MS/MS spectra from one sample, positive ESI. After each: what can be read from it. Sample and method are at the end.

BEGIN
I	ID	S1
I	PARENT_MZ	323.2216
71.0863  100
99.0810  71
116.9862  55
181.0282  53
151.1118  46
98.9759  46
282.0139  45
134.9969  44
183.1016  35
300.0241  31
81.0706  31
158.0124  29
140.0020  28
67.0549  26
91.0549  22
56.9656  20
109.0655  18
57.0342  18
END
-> Composition C19H31O4+; not identified further. Collision energy 27.5.

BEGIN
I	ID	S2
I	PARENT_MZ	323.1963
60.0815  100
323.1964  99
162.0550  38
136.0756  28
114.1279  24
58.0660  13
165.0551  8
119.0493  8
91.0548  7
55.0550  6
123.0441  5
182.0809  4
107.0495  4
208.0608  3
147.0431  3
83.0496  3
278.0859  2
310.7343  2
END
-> Tentative composition C17H27N2O4+. Collision energy 27.5.
Annotated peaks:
  55.0550 C4H7+
  58.0660 C3H8N+
  60.0815 C3H10N+
  91.0548 C7H7+
  107.0495 C7H7O+
  114.1279 C7H16N+
  119.0493 C8H7O+
  123.0441 C7H7O2+
  136.0756 C8H10NO+ (loss of C9H17NO3)
  162.0550 C9H8NO2+ (loss of C8H19NO2)
  165.0551 C9H9O3+ (loss of C8H18N2O)
  182.0809 C9H12NO3+ (loss of C8H15NO)
  323.1964 precursor

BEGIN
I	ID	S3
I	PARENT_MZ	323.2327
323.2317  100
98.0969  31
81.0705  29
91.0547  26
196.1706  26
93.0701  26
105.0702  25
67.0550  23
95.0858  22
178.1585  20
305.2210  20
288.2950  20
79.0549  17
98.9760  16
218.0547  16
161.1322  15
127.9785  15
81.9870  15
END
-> Tentative composition C18H31N2O3+. Collision energy 27.5.
Annotated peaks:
  67.0550 C5H7+
  79.0549 C6H7+
  81.0705 C6H9+
  91.0547 C7H7+
  93.0701 C7H9+
  95.0858 C7H11+
  98.0969 C6H12N+
  105.0702 C8H9+
  161.1322 C12H17+ (loss of C6H14N2O3)
  178.1585 C12H20N+ (loss of C6H11NO3)
  196.1706 C12H22NO+ (loss of C6H9NO2)
  323.2317 precursor

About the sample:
Organism listed for the study: Physcomitrium patens
MS platform: Q Exactive
Project: Reference metabolome of Physcomitrium patens, several tissues, redundant spectra removed
